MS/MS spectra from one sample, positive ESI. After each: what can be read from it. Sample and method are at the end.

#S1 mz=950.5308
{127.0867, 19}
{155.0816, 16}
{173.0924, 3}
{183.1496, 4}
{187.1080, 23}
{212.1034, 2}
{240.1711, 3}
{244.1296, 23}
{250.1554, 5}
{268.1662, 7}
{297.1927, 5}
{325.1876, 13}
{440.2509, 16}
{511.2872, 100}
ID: Low-mass fragments fit 155.0816 C7H11N2O2+, 127.0867 C6H11N2O+. No formula scored well. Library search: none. RT 2.9 min.

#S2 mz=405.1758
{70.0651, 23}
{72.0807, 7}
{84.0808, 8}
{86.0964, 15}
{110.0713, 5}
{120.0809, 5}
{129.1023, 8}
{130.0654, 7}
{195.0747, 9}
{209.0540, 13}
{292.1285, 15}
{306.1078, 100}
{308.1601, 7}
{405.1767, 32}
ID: Likely formula C17H26N4O6 ([M+Na]+, ion C17H26N4NaO6+). Likely class: Polypeptides. This ion alone may not settle the call. RT 2.9 min.
Assigned peaks: 70.0651 = C4H8N+ | 72.0807 = C4H10N+ | 84.0808 = C5H10N+ | 86.0964 = C5H12N+ | 110.0713 = C5H8N3+ | 120.0809 = C8H10N+ | 129.1023 = C6H13N2O+ | 130.0654 = C9H8N+ | 195.0747 = C7H12N2NaO3+ | 209.0540 = C7H10N2NaO4+ (loss of C10H16N2O2) | 292.1285 = C14H18N3O4+ (loss of C3H8NNaO2) | 308.1601 = C15H22N3O4+ (loss of C2H4NNaO2) | 405.1767 = precursor

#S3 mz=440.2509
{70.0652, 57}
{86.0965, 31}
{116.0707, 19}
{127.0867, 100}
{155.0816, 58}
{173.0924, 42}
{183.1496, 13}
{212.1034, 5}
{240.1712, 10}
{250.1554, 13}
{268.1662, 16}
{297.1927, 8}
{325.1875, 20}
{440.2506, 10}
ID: [M+H]+ of C20H33N5O6; a weak lead is CC(C)CC(NC(=O)C1CCCN1C(=O)CN)C(=O)NCC(=O)N1CCCC1C(=O)O or something close to it. Likely class: Polypeptides. RT 2.9 min.
Assigned peaks: 70.0652 = C4H8N+ | 86.0965 = C5H12N+ | 116.0707 = C5H10NO2+ | 127.0867 = C6H11N2O+ | 155.0816 = C7H11N2O2+ | 173.0924 = C7H13N2O3+ | 183.1496 = C10H19N2O+ | 212.1034 = C9H14N3O3+ | 240.1712 = C12H22N3O2+ | 250.1554 = C13H20N3O2+ (loss of C7H14N2O4) | 268.1662 = C13H22N3O3+ (loss of C7H12N2O3) | 297.1927 = C14H25N4O3+ (loss of C6H9NO3) | 325.1875 = C15H25N4O4+ (loss of C5H9NO2) | 440.2506 = precursor
Ranked candidates for C20H33N5O6 [M+H]+: 0.34 CC(C)CC(NC(=O)C1CCCN1C(=O)CN)C(=O)NCC(=O)N1CCCC1C(=O)O | 0.14 CCC(C)C(NC(=O)C1CCCN1C(=O)CN)C(=O)NCC(=O)N1CCCC1C(=O)O | 0.52 other

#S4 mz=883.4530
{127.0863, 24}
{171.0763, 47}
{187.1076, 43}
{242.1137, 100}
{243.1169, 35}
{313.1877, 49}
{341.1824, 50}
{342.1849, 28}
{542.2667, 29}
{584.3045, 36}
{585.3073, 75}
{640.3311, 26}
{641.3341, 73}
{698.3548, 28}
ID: Low-mass fragments fit 171.0763 C7H11N2O3+. No formula scored well. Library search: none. RT 2.9 min.

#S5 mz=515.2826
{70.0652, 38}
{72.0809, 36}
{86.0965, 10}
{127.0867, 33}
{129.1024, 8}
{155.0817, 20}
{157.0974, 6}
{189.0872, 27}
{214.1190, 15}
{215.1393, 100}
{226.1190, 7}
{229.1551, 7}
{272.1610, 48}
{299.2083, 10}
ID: Likely formula C22H38N6O8 ([M+H]+, ion C22H39N6O8+). A better scan would help confirm this. RT 2.9 min.
Assigned peaks: 70.0652 = C4H8N+ | 72.0809 = C4H10N+ | 86.0965 = C5H12N+ | 127.0867 = C6H11N2O+ | 129.1024 = C6H13N2O+ | 155.0817 = C7H11N2O2+ | 157.0974 = C7H13N2O2+ | 189.0872 = C7H13N2O4+ | 214.1190 = C9H16N3O3+ | 215.1393 = C10H19N2O3+ | 226.1190 = C10H16N3O3+ | 229.1551 = C11H21N2O3+ | 272.1610 = C12H22N3O4+ | 299.2083 = C14H27N4O3+

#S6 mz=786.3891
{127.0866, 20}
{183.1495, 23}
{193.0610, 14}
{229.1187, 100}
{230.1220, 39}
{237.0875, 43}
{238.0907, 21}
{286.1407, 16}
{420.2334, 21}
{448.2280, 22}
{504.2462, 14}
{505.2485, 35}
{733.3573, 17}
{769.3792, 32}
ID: Low-mass fragments fit 127.0866 C6H11N2O+. No formula scored well. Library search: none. RT 2.9 min.

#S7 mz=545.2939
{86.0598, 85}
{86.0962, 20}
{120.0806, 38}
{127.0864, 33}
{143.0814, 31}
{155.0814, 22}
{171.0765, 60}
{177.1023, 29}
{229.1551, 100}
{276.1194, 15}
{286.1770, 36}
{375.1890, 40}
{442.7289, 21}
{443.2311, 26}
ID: Ion formula probably C23H41N6O9+. This ion alone may not settle the call. RT 2.9 min.
Assigned peaks: 86.0598 = C4H8NO+ | 86.0962 = C5H12N+ | 120.0806 = C8H10N+ | 127.0864 = C6H11N2O+ | 143.0814 = C6H11N2O2+ | 155.0814 = C7H11N2O2+ | 171.0765 = C7H11N2O3+ | 177.1023 = C10H13N2O+ | 229.1551 = C11H21N2O3+ | 276.1194 = C10H18N3O6+ | 286.1770 = C13H24N3O4+

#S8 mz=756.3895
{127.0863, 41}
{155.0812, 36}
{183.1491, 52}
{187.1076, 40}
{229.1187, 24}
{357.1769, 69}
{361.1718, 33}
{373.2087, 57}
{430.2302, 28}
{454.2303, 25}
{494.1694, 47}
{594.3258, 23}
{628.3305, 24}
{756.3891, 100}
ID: No formula scored well. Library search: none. RT 2.9 min.

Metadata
Organism or sample type: Burkholderia
Instrument: Orbitrap ID-X
Study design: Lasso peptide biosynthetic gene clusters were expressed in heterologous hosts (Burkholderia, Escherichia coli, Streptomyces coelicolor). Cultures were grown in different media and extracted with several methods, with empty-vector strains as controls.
This injection: medium: 2S4G; method: Orbitrap ID-X LC-MS/MS; extract: butanol
Dataset: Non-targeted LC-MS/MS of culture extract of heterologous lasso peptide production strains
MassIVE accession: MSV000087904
